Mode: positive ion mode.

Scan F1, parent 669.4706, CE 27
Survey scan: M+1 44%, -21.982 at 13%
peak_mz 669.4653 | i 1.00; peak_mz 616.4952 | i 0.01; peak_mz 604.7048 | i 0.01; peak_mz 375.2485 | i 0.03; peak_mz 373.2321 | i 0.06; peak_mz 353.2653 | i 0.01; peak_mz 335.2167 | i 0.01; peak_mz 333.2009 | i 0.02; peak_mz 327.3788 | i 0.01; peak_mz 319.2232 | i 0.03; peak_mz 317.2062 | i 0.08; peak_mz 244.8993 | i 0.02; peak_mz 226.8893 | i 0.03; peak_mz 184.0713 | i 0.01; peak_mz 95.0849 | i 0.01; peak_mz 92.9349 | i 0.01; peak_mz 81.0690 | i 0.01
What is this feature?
Likely formula C39H66O7 ([M+Na]+, ion C39H66NaO7+). This ion alone may not settle the call. Estimated probability 0.75. RT 7.9 min.
Fragment ions: m/z 81.0690 C6H9+; m/z 95.0849 C7H11+; m/z 317.2062 C18H30NaO3+; m/z 319.2232 C18H32NaO3+; m/z 333.2009 C18H30NaO4+; m/z 335.2167 C18H32NaO4+; m/z 373.2321 C21H34NaO4+; m/z 375.2485 C21H36NaO4+; m/z 669.4653 C39H66NaO7+ (precursor)

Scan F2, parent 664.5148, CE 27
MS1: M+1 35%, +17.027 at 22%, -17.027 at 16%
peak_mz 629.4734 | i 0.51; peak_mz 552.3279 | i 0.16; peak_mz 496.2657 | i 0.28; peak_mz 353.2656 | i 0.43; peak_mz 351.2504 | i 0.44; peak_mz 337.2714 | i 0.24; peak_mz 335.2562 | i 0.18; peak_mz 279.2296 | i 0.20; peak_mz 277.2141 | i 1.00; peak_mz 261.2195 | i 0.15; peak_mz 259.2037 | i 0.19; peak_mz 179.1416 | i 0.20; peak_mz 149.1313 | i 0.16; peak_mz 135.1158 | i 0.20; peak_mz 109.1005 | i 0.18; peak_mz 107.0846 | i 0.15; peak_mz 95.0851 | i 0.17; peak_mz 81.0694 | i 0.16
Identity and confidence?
Likely formula C39H66O7 ([M+NH4]+, ion C39H70NO7+). Estimated probability 0.80. RT 8.0 min.
Fragment ions: m/z 81.0694 C6H9+; m/z 95.0851 C7H11+; m/z 107.0846 C8H11+; m/z 109.1005 C8H13+; m/z 135.1158 C10H15+; m/z 149.1313 C11H17+; m/z 179.1416 C12H19O+; m/z 259.2037 C18H27O+; m/z 261.2195 C18H29O+; m/z 277.2141 C18H29O2+; m/z 279.2296 C18H31O2+; m/z 335.2562 C21H35O3+; m/z 337.2714 C21H37O3+; m/z 351.2504 C21H35O4+; m/z 353.2656 C21H37O4+; m/z 629.4734 C39H65O6+ (loss of H2O + NH3)

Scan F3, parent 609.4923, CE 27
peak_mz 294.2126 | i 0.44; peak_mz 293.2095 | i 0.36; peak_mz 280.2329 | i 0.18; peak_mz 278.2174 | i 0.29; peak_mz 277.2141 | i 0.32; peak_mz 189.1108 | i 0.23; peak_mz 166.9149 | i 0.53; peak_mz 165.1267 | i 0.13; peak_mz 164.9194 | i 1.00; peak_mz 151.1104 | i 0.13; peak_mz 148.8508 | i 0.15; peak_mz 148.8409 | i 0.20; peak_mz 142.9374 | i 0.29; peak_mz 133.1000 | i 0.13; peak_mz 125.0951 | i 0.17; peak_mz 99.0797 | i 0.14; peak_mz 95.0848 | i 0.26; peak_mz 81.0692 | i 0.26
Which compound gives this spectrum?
By mass alone: 165.1267 C11H17O+, 151.1104 C10H15O+, 133.1000 C10H13+, 125.0951 C8H13O+, 99.0797 C6H11O+, 95.0848 C7H11+, 81.0692 C6H9+. No confident formula. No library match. RT 8.1 min.

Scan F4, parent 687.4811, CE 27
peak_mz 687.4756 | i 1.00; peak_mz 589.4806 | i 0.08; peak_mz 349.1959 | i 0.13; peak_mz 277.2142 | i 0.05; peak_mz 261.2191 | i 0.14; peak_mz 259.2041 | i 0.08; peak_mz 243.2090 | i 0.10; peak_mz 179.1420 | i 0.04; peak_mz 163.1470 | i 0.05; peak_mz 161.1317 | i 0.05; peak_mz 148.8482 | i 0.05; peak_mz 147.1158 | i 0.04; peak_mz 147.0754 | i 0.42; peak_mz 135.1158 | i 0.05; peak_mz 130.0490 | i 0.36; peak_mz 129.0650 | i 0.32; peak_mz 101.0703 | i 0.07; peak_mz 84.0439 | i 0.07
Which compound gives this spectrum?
By mass alone: 163.1470 C12H19+, 161.1317 C12H17+, 147.1158 C11H15+, 147.0754 C5H11N2O3+, 135.1158 C10H15+, 130.0490 C5H8NO3+, 129.0650 C5H9N2O2+, 101.0703 C4H9N2O+, 84.0439 C4H6NO+. Often a marker: 84.0439 (glutamate or glutamine fragment); isomers are possible. No confident formula. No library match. The spectrum may be mixed. RT 8.2 min.

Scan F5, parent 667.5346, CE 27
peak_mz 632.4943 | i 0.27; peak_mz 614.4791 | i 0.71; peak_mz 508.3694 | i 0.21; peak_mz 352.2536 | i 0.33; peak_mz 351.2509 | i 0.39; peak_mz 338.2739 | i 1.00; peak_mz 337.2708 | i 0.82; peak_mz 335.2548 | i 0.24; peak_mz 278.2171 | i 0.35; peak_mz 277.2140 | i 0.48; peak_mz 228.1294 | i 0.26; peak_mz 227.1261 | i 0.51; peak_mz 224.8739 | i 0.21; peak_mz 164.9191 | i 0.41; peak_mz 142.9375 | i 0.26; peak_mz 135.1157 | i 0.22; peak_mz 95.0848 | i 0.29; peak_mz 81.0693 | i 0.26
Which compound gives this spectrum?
Best ion formula, uncertain: C39H72NO7+. The selected precursor is its M+1 isotope peak. RT 8.2 min.

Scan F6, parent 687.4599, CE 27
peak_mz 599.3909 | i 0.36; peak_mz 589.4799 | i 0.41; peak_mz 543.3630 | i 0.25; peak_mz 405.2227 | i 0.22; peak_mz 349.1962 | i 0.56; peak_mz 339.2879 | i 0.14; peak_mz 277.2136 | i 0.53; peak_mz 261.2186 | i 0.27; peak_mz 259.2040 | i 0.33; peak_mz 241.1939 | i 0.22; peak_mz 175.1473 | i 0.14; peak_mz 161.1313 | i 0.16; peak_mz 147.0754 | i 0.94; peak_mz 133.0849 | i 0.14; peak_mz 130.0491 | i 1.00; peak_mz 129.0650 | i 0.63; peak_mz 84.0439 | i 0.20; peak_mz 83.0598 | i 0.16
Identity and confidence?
Ion formula C39H68KO7+; adduct and structure open. This ion alone may not settle the call. The spectrum may be mixed. RT 8.4 min.

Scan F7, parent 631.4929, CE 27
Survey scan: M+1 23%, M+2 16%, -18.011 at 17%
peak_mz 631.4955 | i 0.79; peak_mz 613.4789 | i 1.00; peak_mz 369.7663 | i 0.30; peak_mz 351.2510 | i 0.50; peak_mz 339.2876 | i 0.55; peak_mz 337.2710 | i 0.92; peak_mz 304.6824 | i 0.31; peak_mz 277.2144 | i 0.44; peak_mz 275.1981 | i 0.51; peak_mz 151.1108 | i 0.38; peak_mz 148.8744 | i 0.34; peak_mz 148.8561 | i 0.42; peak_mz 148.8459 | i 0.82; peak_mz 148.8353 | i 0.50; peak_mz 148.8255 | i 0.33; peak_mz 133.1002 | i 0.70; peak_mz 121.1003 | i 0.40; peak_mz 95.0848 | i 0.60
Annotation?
Best ion formula, uncertain: C39H67O6+. Estimated probability 0.84. RT 8.4 min.
Fragment ions: m/z 95.0848 C7H11+; m/z 121.1003 C9H13+; m/z 133.1002 C10H13+; m/z 151.1108 C10H15O+; m/z 275.1981 C18H27O2+; m/z 277.2144 C18H29O2+; m/z 337.2710 C21H37O3+; m/z 339.2876 C21H39O3+; m/z 351.2510 C21H35O4+; m/z 613.4789 C39H65O5+ (loss of H2O); m/z 631.4955 C39H67O6+ (precursor)

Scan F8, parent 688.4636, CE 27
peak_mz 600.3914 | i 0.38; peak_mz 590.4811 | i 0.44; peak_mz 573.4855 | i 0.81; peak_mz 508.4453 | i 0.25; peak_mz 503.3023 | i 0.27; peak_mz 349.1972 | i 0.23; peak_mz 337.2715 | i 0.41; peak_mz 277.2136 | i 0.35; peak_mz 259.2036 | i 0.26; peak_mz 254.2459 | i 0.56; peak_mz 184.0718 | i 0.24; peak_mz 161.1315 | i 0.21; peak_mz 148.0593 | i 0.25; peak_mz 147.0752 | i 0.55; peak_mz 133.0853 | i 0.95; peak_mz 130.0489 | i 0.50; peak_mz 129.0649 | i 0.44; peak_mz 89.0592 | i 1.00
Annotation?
By mass alone: 161.1315 C12H17+, 147.0752 C5H11N2O3+, 133.0853 C6H13O3+, 130.0489 C5H8NO3+, 129.0649 C5H9N2O2+, 89.0592 C4H9O2+. Often a marker: 133.0853 (polyethylene glycol unit), 89.0592 (polyethylene glycol unit); isomers are possible. No confident formula. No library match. RT 8.4 min.

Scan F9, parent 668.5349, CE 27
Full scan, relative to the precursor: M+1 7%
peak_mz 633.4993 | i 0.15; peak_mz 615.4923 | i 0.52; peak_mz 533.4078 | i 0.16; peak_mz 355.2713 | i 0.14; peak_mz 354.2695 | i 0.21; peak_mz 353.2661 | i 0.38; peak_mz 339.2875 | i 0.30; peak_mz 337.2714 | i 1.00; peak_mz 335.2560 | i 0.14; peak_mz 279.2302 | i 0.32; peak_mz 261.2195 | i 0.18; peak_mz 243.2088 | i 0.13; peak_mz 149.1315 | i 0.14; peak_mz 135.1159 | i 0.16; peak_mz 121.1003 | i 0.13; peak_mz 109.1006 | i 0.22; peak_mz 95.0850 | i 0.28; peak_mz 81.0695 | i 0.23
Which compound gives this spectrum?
By mass alone: 149.1315 C11H17+, 135.1159 C10H15+, 121.1003 C9H13+, 109.1006 C8H13+, 95.0850 C7H11+, 81.0695 C6H9+. Formula candidates: C41H70N3O4+ (score 0.14, explains 87%). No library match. RT 8.5 min.

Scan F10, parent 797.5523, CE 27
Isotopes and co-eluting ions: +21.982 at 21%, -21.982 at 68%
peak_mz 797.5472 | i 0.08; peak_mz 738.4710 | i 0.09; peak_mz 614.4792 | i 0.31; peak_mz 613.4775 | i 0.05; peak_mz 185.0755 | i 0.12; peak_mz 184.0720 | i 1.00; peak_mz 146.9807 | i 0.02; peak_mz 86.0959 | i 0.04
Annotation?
Tentatively the lipid PC 36:5;O (C44H78NO9P, [M+H]+). The selected precursor is its M+1 isotope peak. Estimated probability 0.67. RT 8.5 min.

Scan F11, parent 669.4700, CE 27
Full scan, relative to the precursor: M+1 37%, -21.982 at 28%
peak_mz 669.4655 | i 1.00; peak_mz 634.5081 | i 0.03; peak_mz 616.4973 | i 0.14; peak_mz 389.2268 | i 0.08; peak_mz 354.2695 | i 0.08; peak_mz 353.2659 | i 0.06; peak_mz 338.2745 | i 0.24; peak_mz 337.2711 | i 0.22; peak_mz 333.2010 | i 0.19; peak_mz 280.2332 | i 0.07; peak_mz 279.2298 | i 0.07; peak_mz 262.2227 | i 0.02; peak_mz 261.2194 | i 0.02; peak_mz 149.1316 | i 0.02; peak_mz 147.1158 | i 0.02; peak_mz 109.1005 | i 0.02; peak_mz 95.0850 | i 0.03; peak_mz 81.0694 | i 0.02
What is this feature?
Best ion formula, uncertain: C39H66NaO7+. The call may need more than this one scan. Estimated probability 0.56. RT 8.6 min.
Fragment ions: m/z 81.0694 C6H9+; m/z 95.0850 C7H11+; m/z 109.1005 C8H13+; m/z 147.1158 C11H15+; m/z 149.1316 C11H17+; m/z 261.2194 C18H29O+; m/z 279.2298 C18H31O2+; m/z 333.2010 C18H30NaO4+; m/z 337.2711 C21H37O3+; m/z 353.2659 C21H37O4+; m/z 389.2268 C21H34NaO5+; m/z 669.4655 C39H66NaO7+ (precursor)

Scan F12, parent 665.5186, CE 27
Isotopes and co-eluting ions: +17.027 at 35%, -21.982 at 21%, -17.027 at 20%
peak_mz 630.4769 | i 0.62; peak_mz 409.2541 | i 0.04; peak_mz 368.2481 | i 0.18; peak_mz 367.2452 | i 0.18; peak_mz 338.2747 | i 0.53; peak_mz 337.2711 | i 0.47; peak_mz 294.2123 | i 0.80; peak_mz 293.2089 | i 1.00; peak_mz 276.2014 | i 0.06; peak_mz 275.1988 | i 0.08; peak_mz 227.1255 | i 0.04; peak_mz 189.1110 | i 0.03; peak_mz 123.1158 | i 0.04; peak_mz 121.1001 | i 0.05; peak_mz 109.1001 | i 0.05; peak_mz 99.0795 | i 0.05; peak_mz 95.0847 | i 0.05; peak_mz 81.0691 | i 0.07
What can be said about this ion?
Neutral losses: H2O + NH3 to 630.4769. By mass alone: 99.0795 C6H11O+, 95.0847 C7H11+, 81.0691 C6H9+. No confident formula. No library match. RT 8.6 min.

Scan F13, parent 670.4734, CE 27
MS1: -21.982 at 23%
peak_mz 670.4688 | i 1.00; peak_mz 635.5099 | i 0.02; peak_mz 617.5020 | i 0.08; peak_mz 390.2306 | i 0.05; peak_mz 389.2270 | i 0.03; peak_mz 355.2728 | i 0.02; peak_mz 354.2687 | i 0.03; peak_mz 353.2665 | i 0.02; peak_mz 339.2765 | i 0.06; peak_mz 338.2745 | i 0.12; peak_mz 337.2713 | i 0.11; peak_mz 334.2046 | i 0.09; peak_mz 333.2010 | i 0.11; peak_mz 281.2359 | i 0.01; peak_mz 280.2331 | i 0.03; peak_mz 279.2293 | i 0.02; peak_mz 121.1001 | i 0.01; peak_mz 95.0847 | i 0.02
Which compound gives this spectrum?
By mass alone: 121.1001 C9H13+, 95.0847 C7H11+. No confident formula. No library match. RT 8.6 min.

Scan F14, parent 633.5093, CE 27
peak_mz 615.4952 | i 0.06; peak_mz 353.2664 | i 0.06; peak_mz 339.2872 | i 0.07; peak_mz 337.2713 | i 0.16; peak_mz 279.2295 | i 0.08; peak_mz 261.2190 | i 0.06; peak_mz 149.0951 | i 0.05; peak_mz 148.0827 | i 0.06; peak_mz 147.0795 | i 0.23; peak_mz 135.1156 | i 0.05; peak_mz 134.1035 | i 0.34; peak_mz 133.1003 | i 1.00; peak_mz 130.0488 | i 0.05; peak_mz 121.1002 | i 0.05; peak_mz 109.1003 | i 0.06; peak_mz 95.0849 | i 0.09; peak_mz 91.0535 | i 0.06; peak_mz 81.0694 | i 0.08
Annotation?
Best ion formula, uncertain: C39H69O6+. The call may need more than this one scan. Estimated probability 0.51. The spectrum may be mixed. RT 8.7 min.
Fragment ions: m/z 81.0694 C6H9+; m/z 91.0535 C7H7+; m/z 95.0849 C7H11+; m/z 109.1003 C8H13+; m/z 121.1002 C9H13+; m/z 133.1003 C10H13+; m/z 135.1156 C10H15+; m/z 147.0795 C10H11O+; m/z 149.0951 C10H13O+; m/z 261.2190 C18H29O+; m/z 279.2295 C18H31O2+; m/z 337.2713 C21H37O3+; m/z 339.2872 C21H39O3+; m/z 353.2664 C21H37O4+; m/z 615.4952 C39H67O5+ (loss of H2O)

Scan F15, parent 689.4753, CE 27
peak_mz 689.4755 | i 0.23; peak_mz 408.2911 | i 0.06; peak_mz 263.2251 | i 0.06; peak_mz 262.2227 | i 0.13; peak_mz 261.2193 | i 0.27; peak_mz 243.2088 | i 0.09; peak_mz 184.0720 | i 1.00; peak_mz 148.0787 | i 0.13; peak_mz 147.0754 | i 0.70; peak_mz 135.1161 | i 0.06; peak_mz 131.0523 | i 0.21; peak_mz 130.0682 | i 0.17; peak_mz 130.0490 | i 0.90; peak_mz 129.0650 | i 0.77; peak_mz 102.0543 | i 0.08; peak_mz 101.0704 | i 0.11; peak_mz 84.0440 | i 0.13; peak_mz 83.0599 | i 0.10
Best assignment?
By mass alone: 147.0754 C5H11N2O3+, 135.1161 C10H15+, 130.0490 C5H8NO3+, 129.0650 C5H9N2O2+, 102.0543 C4H8NO2+, 101.0704 C4H9N2O+, 84.0440 C4H6NO+, 83.0599 C4H7N2+. No confident formula. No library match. The spectrum may be mixed. RT 9.1 min.

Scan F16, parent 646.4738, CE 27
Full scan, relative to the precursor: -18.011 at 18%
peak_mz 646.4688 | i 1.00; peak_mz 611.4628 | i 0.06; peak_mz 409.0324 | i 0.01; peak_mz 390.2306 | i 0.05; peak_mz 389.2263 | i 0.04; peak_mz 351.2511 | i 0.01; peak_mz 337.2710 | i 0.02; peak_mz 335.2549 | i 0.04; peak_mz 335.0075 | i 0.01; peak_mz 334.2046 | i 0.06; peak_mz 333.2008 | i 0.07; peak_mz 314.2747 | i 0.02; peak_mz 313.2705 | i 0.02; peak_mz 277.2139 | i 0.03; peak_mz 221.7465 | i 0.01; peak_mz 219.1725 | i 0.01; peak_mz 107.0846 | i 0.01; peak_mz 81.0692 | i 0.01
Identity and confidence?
By mass alone: 107.0846 C8H11+, 81.0692 C6H9+. No confident formula. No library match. RT 9.1 min.

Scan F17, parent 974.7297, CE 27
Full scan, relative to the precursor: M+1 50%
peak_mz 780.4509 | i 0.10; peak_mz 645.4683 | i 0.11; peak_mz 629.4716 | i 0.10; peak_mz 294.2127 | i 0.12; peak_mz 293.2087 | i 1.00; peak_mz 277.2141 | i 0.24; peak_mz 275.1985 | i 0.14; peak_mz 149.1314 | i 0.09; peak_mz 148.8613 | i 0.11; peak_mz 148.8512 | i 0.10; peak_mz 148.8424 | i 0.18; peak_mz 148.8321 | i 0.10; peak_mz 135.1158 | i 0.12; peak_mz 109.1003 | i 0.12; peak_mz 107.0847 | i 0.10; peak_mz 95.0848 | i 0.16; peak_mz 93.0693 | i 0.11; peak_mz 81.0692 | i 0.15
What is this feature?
By mass alone: 149.1314 C11H17+, 135.1158 C10H15+, 109.1003 C8H13+, 107.0847 C8H11+, 95.0848 C7H11+, 93.0693 C7H9+, 81.0692 C6H9+. No confident formula. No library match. RT 9.2 min.

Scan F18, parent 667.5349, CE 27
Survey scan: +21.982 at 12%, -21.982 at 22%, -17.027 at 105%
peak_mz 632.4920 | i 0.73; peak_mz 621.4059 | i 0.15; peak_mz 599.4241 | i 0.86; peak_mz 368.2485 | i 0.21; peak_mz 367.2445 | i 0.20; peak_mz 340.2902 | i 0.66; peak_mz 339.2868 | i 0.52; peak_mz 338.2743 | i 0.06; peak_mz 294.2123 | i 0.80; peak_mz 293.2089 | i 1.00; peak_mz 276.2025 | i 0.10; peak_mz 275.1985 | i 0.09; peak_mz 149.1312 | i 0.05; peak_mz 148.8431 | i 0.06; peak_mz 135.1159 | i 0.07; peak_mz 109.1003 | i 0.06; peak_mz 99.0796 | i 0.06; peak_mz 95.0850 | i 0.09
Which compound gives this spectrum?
Best ion formula, uncertain: C39H72NO7+. The selected precursor is its M+1 isotope peak. RT 9.3 min.

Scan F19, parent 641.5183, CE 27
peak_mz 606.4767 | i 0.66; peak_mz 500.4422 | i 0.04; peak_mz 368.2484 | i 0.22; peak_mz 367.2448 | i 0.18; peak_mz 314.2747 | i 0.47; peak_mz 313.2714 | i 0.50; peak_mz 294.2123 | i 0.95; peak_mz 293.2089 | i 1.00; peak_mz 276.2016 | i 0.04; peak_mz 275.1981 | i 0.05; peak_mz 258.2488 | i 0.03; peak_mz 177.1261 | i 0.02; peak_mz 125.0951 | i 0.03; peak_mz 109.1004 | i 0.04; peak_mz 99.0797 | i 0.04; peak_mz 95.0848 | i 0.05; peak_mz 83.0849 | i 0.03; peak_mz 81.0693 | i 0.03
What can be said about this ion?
Best ion formula, uncertain: C37H70NO7+. The selected precursor is its M+1 isotope peak. RT 9.3 min.

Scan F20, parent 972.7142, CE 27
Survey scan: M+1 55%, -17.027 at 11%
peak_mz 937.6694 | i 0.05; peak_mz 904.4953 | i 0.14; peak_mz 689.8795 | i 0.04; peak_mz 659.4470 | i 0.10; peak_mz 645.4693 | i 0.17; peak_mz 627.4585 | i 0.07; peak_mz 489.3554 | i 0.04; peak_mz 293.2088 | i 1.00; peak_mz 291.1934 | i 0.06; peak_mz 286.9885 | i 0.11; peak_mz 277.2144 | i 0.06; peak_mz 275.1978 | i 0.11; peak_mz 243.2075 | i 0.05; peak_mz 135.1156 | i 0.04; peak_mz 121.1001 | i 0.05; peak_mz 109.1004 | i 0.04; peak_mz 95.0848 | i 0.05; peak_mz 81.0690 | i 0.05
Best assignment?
By mass alone: 121.1001 C9H13+, 95.0848 C7H11+, 81.0690 C6H9+. No confident formula. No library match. RT 9.4 min.

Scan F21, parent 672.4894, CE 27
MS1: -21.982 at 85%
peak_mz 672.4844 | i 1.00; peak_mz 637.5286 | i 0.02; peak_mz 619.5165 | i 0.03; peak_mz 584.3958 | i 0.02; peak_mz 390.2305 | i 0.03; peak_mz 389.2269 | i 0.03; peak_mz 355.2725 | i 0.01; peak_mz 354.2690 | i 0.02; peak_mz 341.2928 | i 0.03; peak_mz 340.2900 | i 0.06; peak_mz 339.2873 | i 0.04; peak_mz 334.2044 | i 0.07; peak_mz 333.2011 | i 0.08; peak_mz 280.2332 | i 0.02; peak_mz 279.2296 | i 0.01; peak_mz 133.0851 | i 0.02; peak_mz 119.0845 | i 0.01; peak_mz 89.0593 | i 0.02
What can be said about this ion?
Best ion formula, uncertain: C33H70NO12+. The call may need more than this one scan. RT 9.4 min.

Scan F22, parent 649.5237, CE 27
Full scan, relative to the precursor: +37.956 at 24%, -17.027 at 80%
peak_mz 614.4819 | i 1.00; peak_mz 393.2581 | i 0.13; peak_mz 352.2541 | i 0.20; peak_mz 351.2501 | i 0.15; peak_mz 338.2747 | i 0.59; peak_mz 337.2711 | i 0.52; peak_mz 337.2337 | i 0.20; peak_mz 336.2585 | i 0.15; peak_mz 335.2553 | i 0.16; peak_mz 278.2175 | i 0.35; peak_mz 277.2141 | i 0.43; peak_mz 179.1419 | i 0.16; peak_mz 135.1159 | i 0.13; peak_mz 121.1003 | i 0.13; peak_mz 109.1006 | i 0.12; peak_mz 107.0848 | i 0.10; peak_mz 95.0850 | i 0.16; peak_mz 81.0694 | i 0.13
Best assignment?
Ion formula C39H70NO6+; adduct and structure open. The selected precursor is its M+1 isotope peak. RT 9.6 min.

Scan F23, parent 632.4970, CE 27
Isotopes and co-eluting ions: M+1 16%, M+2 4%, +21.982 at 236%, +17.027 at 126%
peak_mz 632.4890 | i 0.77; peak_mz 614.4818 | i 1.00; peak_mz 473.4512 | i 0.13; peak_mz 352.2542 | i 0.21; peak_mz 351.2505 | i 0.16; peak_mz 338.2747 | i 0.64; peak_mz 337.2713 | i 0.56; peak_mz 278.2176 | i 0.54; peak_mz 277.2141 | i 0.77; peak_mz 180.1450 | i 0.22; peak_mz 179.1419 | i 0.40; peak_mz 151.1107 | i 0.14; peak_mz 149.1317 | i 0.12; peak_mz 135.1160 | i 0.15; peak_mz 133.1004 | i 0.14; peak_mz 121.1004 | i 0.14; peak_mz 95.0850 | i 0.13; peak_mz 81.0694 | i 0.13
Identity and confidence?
Neutral losses: H2O to 614.4818. By mass alone: 151.1107 C10H15O+, 149.1317 C11H17+, 135.1160 C10H15+, 133.1004 C10H13+, 121.1004 C9H13+, 95.0850 C7H11+, 81.0694 C6H9+. No confident formula. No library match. RT 9.6 min.

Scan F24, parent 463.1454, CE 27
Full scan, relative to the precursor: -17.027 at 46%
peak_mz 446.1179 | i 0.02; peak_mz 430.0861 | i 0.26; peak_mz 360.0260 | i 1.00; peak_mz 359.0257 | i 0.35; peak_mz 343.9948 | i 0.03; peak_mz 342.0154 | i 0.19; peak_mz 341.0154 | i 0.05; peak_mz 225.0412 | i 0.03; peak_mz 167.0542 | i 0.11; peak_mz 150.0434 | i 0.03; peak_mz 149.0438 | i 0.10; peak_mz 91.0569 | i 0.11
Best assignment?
Likely siloxane background ion. Estimated probability 0.95. RT 9.8 min.

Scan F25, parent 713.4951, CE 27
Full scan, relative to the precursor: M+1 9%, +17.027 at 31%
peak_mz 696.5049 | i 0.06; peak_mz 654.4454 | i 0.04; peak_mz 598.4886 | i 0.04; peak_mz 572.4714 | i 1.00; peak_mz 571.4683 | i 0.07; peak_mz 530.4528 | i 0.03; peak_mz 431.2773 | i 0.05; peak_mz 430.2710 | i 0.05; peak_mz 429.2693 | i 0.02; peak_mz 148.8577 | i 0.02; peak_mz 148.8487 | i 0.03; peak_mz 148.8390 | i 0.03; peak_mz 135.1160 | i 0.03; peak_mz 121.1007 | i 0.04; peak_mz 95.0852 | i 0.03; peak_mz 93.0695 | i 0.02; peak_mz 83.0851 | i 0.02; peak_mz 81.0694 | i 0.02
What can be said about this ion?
Ion formula C39H71NO8P+; adduct and structure open. The selected precursor is its M+1 isotope peak. RT 9.8 min.

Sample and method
Source: Helicoverpa armigera
Instrument: Thermo Fusion Tribrid Orbitrap
Sample metadata: treatment: artificial diet (control); method: positive mode; material: whole larvae; time: early response (0.5-6 h); medium: artificial diet; sample source: Early
Project: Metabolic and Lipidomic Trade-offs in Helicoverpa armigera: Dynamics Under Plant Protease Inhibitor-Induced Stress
